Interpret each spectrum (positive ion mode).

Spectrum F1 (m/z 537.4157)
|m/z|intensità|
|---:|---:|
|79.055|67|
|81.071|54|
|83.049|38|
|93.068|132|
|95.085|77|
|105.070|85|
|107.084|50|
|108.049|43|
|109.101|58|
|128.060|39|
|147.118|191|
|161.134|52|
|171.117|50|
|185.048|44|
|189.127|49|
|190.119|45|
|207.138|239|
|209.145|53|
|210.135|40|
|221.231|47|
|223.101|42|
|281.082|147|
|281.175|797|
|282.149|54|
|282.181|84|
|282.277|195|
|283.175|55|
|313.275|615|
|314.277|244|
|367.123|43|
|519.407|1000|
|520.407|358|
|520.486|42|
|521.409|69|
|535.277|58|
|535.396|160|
Ion formula probably C32H57O6+. A better scan would help confirm this. tR 11.7 min.

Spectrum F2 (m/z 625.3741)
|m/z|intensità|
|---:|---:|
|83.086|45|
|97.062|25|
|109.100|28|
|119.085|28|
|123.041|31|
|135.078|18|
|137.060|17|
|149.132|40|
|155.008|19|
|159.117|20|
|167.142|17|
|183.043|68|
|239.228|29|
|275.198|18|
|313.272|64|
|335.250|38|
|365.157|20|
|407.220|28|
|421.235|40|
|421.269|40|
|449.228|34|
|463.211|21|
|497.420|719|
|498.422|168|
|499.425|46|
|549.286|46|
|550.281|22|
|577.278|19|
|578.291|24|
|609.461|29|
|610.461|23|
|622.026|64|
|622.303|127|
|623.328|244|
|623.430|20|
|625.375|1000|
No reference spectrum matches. No formula scored well. By mass alone: 149.132 C11H17+, 83.086 C6H11+. tR 11.7 min.

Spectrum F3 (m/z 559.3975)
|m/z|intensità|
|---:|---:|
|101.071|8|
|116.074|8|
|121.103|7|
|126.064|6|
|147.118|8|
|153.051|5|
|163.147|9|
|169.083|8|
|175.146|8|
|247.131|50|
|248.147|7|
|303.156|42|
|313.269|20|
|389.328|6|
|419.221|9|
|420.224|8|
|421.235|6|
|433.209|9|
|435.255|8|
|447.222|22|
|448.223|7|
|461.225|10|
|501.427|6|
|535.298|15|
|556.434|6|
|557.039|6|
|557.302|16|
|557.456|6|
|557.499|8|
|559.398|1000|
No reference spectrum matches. No formula scored well. By mass alone: 163.147 C12H19+, 101.071 C4H9N2O+. tR 11.7 min.

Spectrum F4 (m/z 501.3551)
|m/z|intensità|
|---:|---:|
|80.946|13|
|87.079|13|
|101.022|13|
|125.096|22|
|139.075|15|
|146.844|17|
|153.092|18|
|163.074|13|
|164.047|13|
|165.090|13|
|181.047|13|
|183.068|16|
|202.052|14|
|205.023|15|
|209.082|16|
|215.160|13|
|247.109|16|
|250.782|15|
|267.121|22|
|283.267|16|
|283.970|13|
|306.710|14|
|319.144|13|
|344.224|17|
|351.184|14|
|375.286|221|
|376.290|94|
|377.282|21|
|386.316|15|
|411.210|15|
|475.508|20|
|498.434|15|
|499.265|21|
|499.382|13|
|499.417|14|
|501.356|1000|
Ion formula probably C29H50NaO5+. This ion alone may not settle the call. Estimated probability 0.76. tR 11.7 min.
Peak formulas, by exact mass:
87.079: C5H11O+
125.096: C8H13O+
139.075: C8H11O2+
163.074: C10H11O2+
165.090: C10H13O2+
181.047: C7H10NaO4+
267.121: C14H19O5+
377.282: C27H37O+
501.356: C29H50NaO5+ (precursor)

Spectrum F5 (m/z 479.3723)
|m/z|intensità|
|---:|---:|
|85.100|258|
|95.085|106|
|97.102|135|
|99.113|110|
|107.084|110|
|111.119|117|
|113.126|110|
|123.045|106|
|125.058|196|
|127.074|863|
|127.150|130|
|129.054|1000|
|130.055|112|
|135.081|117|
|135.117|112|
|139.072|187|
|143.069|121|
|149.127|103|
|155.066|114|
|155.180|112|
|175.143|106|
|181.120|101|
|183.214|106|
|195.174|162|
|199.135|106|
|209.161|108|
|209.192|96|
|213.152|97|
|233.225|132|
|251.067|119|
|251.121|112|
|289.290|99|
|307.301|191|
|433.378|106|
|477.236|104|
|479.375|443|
Ion formula probably C29H51O5+. Estimated probability 0.82. tR 11.6 min.
Possible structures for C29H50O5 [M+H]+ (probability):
Homocastasterone, CCC(C(C)C)C(O)C(O)C(C)C1CCC2C3CC(=O)C4CC(O)C(O)CC4(C)C3CCC12C: 0.14
other: 0.86
Peak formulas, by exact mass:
85.100: C6H13+
95.085: C7H11+
107.084: C8H11+
127.074: C7H11O2+
129.054: C6H9O3+
135.081: C9H11O+
135.117: C10H15+
143.069: C7H11O3+
155.180: C11H23+
195.174: C13H23O+
233.225: C17H29+
479.375: C29H51O5+ (precursor)

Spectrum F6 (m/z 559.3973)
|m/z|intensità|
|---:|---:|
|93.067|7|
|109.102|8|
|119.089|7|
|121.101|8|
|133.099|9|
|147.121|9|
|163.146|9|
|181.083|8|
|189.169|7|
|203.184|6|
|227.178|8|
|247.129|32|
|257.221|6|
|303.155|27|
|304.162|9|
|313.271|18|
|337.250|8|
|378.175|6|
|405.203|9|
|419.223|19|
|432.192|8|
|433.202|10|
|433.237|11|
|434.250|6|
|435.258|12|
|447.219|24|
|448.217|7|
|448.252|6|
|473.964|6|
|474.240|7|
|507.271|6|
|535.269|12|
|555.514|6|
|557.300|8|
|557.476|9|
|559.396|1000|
Ion formula probably C32H56NaO6+. A better scan would help confirm this. tR 11.7 min.

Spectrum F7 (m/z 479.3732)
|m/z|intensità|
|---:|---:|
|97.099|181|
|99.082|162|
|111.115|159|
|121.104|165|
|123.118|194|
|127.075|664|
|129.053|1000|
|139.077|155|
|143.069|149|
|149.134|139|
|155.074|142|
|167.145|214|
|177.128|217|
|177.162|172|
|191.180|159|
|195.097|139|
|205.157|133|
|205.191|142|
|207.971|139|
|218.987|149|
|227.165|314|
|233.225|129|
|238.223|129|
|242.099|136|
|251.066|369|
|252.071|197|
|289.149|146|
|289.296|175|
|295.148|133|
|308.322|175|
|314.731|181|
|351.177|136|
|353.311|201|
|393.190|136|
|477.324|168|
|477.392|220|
Ion formula probably C29H51O5+. A better scan would help confirm this. Some main peaks are unassigned, so the spectrum may be mixed. tR 11.7 min.

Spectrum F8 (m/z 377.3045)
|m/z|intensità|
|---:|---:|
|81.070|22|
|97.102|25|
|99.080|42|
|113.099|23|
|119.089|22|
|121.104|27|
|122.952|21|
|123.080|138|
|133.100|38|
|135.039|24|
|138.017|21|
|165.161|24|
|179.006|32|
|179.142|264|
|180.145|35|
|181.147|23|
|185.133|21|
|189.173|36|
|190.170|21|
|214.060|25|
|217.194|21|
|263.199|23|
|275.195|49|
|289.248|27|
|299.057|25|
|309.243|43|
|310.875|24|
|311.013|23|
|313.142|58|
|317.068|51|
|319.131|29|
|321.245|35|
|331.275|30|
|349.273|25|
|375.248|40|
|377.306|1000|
The ion is C24H41O3+. tR 11.8 min.

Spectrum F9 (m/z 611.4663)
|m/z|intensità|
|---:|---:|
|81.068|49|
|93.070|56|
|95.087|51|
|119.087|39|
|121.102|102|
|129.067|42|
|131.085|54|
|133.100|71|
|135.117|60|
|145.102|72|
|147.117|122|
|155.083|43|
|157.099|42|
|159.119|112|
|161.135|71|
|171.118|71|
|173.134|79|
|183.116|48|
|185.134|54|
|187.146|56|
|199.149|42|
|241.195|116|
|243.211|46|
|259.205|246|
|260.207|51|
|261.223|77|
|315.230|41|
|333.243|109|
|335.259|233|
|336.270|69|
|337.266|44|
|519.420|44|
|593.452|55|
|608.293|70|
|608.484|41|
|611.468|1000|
The ion is C39H63O5+. A better scan would help confirm this. tR 11.6 min.

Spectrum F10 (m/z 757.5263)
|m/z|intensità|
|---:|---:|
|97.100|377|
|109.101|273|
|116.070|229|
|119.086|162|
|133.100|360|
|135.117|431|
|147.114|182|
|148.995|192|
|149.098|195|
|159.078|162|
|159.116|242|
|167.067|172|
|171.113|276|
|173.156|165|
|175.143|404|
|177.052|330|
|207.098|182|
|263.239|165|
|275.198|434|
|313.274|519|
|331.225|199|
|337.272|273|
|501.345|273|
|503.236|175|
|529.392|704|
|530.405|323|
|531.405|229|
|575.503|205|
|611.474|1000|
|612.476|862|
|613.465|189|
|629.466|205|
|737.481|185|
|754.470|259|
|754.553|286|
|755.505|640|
Ion formula probably C45H73O9+. A better scan would help confirm this. tR 11.8 min.

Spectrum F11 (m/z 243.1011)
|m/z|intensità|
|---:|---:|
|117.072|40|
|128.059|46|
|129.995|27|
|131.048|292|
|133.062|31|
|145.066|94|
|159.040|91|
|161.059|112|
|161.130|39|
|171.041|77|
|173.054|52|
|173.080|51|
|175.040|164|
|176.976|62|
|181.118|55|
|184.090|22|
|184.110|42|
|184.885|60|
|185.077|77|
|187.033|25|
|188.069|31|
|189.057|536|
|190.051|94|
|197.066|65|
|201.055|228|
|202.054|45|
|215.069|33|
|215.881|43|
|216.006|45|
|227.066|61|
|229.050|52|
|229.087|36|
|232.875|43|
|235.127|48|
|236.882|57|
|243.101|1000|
The ion is C15H15O3+. tR 11.6 min.

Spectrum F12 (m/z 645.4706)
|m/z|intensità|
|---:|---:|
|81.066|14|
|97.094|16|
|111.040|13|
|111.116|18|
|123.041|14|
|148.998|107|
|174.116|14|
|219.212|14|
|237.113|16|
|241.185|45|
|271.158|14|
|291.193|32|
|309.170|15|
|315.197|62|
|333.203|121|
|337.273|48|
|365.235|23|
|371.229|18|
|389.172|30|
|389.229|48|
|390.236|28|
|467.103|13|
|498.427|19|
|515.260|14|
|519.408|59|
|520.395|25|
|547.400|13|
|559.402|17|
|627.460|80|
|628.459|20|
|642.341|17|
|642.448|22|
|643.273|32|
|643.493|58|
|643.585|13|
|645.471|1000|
Ion formula probably C37H66NaO7+. A better scan would help confirm this. tR 11.7 min.

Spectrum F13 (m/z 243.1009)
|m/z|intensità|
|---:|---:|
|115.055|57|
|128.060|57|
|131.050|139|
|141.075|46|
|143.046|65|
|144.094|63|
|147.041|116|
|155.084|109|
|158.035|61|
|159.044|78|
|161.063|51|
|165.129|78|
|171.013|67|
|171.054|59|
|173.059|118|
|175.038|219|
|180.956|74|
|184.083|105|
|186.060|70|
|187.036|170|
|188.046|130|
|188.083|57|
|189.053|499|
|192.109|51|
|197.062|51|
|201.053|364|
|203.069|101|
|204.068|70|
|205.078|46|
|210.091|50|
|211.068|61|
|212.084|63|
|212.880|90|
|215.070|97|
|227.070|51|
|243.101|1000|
The ion is C15H15O3+. tR 11.6 min.

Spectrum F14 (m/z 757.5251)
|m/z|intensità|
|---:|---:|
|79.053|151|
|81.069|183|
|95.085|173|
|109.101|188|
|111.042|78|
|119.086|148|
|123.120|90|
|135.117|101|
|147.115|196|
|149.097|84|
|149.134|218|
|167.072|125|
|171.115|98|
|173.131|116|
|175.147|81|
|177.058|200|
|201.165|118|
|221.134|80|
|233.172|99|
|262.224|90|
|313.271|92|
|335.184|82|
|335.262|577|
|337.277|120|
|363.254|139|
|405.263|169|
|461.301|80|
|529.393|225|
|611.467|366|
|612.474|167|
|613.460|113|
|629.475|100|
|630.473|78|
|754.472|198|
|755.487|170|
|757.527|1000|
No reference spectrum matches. No formula scored well. Mass differences fit C6H10O4 to 611.467. By mass alone: 135.117 C10H15+, 109.101 C8H13+, 95.085 C7H11+, 81.069 C6H9+, 79.053 C6H7+. tR 11.7 min.

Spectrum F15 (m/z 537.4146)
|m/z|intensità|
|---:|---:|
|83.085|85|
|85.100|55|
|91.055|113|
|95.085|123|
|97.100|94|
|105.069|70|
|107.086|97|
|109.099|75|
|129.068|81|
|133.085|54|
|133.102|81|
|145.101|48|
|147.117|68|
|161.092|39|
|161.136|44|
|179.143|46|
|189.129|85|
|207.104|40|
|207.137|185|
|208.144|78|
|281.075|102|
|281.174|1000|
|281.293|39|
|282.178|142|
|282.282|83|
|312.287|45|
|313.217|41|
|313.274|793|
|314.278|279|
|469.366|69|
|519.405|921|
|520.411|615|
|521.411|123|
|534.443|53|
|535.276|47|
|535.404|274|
Likely formula C32H56O6 ([M+H]+, ion C32H57O6+). Estimated probability 0.89. tR 11.7 min.
Peak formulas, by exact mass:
83.085: C6H11+
85.100: C6H13+
91.055: C7H7+
95.085: C7H11+
97.100: C7H13+
105.069: C8H9+
107.086: C8H11+
145.101: C11H13+
179.143: C12H19O+
207.137: C13H19O2+
281.174: C16H25O4+
313.274: C19H37O3+
469.366: C31H49O3+
519.405: C32H55O5+
520.411: C32H56O5+•

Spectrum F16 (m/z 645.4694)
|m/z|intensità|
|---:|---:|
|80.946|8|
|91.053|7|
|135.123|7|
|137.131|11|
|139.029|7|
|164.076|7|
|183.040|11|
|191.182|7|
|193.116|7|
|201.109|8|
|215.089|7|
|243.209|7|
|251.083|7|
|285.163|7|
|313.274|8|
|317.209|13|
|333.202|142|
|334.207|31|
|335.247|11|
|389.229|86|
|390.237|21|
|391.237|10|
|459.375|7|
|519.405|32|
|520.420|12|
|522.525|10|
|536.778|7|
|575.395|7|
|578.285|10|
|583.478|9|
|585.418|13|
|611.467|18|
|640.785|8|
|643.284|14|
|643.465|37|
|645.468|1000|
Ion formula probably C37H66NaO7+. Estimated probability 0.82. tR 11.6 min.
Peak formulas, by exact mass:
91.053: C7H7+
137.131: C10H17+
201.109: C8H18NaO4+
215.089: C8H16NaO5+
243.209: C18H27+
285.163: C22H21+
333.202: C18H30NaO4+
389.229: C21H34NaO5+
390.237: C21H35NaO5+•
519.405: C32H55O5+
645.468: C37H66NaO7+ (precursor)

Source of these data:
Organism or sample type: Citrus sinensis
Instrument: maXis 4G
Preparation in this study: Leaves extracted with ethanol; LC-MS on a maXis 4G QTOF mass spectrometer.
Method: maXis 4G LC-MS
Material: leaf
Extract: ethanol
Study: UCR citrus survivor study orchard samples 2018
